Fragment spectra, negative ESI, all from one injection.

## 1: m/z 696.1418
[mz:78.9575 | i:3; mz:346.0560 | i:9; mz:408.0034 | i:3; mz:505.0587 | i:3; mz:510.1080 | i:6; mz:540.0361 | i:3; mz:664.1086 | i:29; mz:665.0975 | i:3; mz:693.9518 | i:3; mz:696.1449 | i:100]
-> Neutral losses: CH5N to 665.0975. Candidate ion formulas, none certain: C29H30NO19-, score 0.74. The first would be C29H31NO19 as [M-H]-. Assuming C29H30NO19-: peaks explained: 665.0975 C28H25O19-, 664.1086 C28H26NO18-, 505.0587 C22H17O14-, 408.0034 C12H10NO15-, 346.0560 C16H12NO8-. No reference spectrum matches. Retention 6.7 min.

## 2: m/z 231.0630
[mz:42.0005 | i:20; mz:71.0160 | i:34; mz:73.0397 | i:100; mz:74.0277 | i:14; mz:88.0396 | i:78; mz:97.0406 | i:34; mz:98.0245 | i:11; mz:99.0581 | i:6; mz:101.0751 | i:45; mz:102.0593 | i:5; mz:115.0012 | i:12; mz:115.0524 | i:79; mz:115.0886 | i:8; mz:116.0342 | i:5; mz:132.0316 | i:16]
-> Likely 2-[(2-acetamidoacetyl)amino]butanedioic acid, CC(=O)NCC(=O)NC(CC(=O)O)C(=O)O or a close isomer (C8H12N2O6, [M-H]-). Class: Carboxylic acids and derivatives. Retention 6.7 min.
Candidates for C8H12N2O6 [M-H]-, with the chance of each: 2-[(2-acetamidoacetyl)amino]butanedioic acid, CC(=O)NCC(=O)NC(CC(=O)O)C(=O)O: 0.74; none of these: 0.26
Fragment ions: 73.0397: C2H5N2O-; 88.0396: C3H6NO2-; 97.0406: C4H5N2O-; 98.0245: C4H4NO2-; 115.0524: C4H7N2O2-; 115.0886: C5H11N2O-; 116.0342: C4H6NO3-; 132.0316: C4H6NO4- loss of C4H5NO2

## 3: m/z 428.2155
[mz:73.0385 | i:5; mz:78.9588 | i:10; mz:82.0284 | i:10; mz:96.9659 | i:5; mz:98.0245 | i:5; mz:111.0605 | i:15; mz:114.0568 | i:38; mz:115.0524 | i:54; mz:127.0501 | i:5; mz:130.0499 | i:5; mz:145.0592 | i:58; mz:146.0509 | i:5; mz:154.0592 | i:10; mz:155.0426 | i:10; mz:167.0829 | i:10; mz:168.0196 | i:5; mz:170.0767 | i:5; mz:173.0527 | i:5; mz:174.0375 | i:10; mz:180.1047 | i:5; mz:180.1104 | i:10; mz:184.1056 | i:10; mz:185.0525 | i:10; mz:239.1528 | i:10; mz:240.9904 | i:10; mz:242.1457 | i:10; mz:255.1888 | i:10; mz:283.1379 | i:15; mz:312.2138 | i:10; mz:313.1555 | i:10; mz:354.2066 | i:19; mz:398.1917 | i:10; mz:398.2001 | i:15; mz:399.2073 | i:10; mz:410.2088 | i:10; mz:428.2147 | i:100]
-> Ion C18H30N5O7-, likely [M-H]- of C18H31N5O7; structure open. This scan alone may not settle the call. Retention 6.7 min.
Fragment ions: 98.0245: C4H4NO2-; 114.0568: C5H8NO2-; 115.0524: C4H7N2O2-; 130.0499: C5H8NO3-; 167.0829: C8H11N2O2-; 170.0767: C3H12N3O5-; 242.1457: C6H20N5O5-; 255.1888: C17H23N2-; 354.2066: C17H28N3O5- loss of CH2N2O2; 428.2147: precursor

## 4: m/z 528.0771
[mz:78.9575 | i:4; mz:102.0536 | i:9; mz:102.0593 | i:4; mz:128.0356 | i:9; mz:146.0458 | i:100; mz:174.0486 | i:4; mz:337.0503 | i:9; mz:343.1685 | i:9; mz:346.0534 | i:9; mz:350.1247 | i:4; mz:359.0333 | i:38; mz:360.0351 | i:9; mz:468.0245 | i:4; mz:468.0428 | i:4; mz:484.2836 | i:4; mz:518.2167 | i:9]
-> No formula scored well. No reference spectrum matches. Retention 6.7 min.

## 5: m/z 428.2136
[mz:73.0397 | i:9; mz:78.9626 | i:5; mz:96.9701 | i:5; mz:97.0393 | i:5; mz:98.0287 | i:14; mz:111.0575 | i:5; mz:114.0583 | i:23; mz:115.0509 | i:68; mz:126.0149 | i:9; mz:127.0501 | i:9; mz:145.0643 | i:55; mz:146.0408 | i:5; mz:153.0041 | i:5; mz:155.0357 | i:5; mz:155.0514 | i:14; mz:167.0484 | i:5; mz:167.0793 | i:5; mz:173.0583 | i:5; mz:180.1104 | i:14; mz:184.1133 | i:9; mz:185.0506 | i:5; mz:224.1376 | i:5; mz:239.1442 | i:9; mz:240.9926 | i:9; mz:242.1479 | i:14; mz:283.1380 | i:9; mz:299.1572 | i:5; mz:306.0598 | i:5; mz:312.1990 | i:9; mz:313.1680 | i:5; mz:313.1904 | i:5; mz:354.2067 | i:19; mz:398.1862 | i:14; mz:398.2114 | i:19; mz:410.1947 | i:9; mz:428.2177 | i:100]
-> Ion C18H30N5O7-, likely [M-H]- of C18H31N5O7; structure open. This scan alone may not settle the call. Retention 6.8 min.
Fragment ions: 73.0397: C2H5N2O-; 111.0575: C5H7N2O-; 115.0509: C4H7N2O2-; 155.0514: C11H7O-; 173.0583: C6H9N2O4-; 184.1133: C13H14N-; 242.1479: C6H20N5O5-; 299.1572: C9H23N4O7-; 354.2067: C17H28N3O5- loss of CH2N2O2; 428.2177: precursor

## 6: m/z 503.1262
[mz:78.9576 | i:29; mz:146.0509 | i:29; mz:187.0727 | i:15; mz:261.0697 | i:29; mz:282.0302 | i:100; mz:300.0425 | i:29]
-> Ion C16H28N2O14P-, likely [M-H]- of C16H29N2O14P; structure open. This scan alone may not settle the call. Retention 6.8 min.
Candidates for C16H29N2O14P [M-H]-, with the chance of each: CC(=O)NC1C(OP(=O)(O)OC2OC(CO)C(O)C(O)C2NC(C)=O)OC(CO)C(O)C1O: 0.16; diacetylchitobiose-6'-phosphate, CC(=O)NC1C(O)OC(CO)C(OC2OC(COP(=O)(O)O)C(O)C(O)C2NC(C)=O)C1O: 0.13; alpha-ManpAc-(1-P-6)-ManpAc, CC(=O)NC1C(O)OC(COP(=O)(O)OC2OC(CO)C(O)C(O)C2NC(C)=O)C(O)C1O: 0.10; CC(=O)NC1C(O)OC(COC2OC(CO)C(OP(=O)(O)O)C(O)C2NC(C)=O)C(O)C1O: 0.08; none of these: 0.53
Fragment ions: 78.9576: O3P-; 261.0697: C14H14O3P-

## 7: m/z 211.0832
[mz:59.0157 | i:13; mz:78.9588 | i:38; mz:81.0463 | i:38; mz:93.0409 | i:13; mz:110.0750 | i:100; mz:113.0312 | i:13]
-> [M-H]- of C8H12N4O3; a weak lead is Gly-his, NCC(=O)NC(Cc1cnc[nH]1)C(=O)O or something close to it. Retention 6.8 min.
Candidates for C8H12N4O3 [M-H]-, with the chance of each: Gly-his, NCC(=O)NC(Cc1cnc[nH]1)C(=O)O: 0.52; none of these: 0.48
Fragment ions: 81.0463: C4H5N2-

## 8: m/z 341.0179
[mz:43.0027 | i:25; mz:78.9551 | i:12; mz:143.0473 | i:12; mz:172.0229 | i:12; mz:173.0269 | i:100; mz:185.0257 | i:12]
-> Candidate ion formulas, none certain: C12H10N2O8P-, score 0.59; C15H9N4O2S2-, score 0.28. The first would be C12H11N2O8P as [M-H]-. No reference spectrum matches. The spectrum may be mixed. Retention 6.8 min.

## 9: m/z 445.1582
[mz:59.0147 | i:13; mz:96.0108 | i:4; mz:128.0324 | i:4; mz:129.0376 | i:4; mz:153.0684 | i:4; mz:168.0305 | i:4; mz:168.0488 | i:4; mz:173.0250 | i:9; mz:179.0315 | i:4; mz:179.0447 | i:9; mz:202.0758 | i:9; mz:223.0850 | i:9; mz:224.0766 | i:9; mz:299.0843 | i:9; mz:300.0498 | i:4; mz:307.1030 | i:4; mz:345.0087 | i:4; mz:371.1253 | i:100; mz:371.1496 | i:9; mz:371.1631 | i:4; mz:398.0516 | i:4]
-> Ion formula probably C15H24F3N4O8-. Another ion of the same compound would help confirm this. Retention 6.8 min.
Fragment ions: 59.0147: C2H3O2-; 96.0108: CH3FNO3-; 129.0376: C3H7F2O3-; 168.0488: C5H8F2NO3-; 224.0766: C7H14NO7-; 300.0498: C13H9F3NO4-; 371.1253: C13H21F2N2O8- loss of C2H3FN2

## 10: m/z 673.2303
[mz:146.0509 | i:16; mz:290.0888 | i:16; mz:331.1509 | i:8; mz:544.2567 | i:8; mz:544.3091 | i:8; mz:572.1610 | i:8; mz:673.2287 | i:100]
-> Ion formula probably C25H41N2O19-. The spectrum may be mixed. Retention 6.8 min.
Candidates for C25H42N2O19 [M-H]-, with the chance of each: Adgggg, CC(=O)NC1C(O)CC(OC2C(O)C(CO)OC(OC3C(O)C(CO)OC(O)C3NC(C)=O)C2O)(C(=O)O)OC1C(O)C(O)CO: 0.44; none of these: 0.56
Fragment ions: 290.0888: C11H16NO8-; 331.1509: C14H23N2O7-; 572.1610: C24H30NO15-; 673.2287: precursor

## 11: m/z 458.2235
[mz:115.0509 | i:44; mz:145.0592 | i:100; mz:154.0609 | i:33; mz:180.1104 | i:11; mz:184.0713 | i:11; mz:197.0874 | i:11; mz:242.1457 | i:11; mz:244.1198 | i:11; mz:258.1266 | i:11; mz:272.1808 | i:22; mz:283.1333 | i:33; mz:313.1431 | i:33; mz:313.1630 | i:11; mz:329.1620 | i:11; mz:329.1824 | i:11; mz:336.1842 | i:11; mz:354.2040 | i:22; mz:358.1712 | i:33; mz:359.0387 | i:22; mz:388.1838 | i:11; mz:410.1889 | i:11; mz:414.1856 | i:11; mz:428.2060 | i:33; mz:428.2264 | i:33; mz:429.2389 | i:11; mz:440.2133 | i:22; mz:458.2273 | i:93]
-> Neutral losses: H2O to 440.2133, C5H7NO3 to 329.1824. No formula scored well. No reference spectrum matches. Retention 6.8 min.

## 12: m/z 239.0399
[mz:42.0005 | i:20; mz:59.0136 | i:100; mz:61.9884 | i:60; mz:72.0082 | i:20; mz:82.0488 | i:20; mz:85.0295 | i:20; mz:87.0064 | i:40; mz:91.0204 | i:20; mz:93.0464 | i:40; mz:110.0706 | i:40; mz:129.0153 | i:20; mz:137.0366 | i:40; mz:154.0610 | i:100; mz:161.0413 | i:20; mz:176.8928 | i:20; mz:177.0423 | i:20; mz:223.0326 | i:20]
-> Fragments with one fitting formula: 85.0295 C4H5O2-, 72.0082 C2H2NO2-, 59.0136 C2H3O2-. No formula scored well. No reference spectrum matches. The spectrum may be mixed. Retention 6.8 min.

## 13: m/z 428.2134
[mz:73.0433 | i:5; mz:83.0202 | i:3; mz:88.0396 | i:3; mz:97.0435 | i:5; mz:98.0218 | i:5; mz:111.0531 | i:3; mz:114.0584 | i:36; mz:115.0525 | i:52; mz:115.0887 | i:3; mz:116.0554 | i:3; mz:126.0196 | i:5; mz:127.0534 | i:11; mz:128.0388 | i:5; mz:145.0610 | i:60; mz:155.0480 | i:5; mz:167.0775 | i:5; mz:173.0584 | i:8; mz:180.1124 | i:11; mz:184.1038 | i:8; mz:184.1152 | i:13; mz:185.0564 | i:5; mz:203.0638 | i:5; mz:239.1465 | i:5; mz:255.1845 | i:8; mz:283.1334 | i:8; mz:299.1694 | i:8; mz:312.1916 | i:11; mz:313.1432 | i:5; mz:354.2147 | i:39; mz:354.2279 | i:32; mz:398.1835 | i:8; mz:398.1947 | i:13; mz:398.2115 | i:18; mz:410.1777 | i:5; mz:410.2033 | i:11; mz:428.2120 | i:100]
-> Ion C18H30N5O7-, likely [M-H]- of C18H31N5O7; structure open. Retention 6.8 min.
Fragment ions: 88.0396: C3H6NO2-; 115.0525: C4H7N2O2-; 115.0887: C5H11N2O-; 126.0196: C5H4NO3-; 145.0610: C5H9N2O3-; 173.0584: C6H9N2O4-; 180.1124: C9H14N3O-; 185.0564: C7H9N2O4-; 354.2147: C16H28N5O4- loss of C2H2O3; 410.2033: C18H28N5O6- loss of H2O; 428.2120: precursor

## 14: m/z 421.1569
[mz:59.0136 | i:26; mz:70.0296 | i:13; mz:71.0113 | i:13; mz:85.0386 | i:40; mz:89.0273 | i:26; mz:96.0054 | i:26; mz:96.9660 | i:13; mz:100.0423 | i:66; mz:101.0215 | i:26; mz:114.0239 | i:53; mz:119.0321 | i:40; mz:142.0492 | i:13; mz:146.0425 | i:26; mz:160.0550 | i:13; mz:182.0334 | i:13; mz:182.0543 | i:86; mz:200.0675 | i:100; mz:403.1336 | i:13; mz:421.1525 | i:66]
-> Fragments with one fitting formula: 70.0296 C3H4NO-, 59.0136 C2H3O2-. No formula scored well. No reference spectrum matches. Retention 6.8 min.

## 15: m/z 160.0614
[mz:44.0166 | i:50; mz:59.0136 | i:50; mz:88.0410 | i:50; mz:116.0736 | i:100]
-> Ion C6H10NO4-, likely [M-H]- of C6H11NO4; structure open. Retention 6.8 min.

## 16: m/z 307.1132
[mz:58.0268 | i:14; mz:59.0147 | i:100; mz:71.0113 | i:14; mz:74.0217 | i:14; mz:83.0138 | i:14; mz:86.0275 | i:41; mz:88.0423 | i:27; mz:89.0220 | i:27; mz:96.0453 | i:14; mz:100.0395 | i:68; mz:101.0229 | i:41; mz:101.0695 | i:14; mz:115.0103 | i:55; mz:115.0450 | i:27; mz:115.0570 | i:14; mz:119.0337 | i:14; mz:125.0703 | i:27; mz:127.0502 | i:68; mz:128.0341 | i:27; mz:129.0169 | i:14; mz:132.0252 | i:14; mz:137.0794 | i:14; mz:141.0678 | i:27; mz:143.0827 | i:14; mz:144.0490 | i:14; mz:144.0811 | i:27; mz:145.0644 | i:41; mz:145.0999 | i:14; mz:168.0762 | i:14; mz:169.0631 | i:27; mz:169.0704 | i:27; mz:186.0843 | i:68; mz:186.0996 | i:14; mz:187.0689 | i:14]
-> Ion C11H19N2O8-, likely [M-H]- of C11H20N2O8; structure open. This scan alone may not settle the call. Retention 6.8 min.
Candidates, with the chance of each: Tn Antigen, CC(=O)NC1C(OCC(N)C(=O)O)OC(CO)C(O)C1O as [M-H]-: 0.14; CC(=O)NC1C(O)OC(CO)C(NC(C)=O)C1O as [M+HCOO]-: 0.05; none of these: 0.81
Fragment ions: 59.0147: C2H3O2-; 83.0138: C4H3O2-; 96.0453: C5H6NO-; 100.0395: C4H6NO2-; 101.0229: C4H5O3-; 119.0337: C4H7O4-; 127.0502: C5H7N2O2-; 128.0341: C5H6NO3-; 141.0678: C6H9N2O2-; 143.0827: C6H11N2O2-; 144.0811: C10H10N-; 145.0644: C10H9O-; 169.0631: C7H9N2O3-; 169.0704: C5H13O6-

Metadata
Species: Homo sapiens
Mass spectrometer: ABI Sciex 6600 TripleTOF
Material: Cultured cells
Strain: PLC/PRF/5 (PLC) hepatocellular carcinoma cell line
Genotype: wild type
Run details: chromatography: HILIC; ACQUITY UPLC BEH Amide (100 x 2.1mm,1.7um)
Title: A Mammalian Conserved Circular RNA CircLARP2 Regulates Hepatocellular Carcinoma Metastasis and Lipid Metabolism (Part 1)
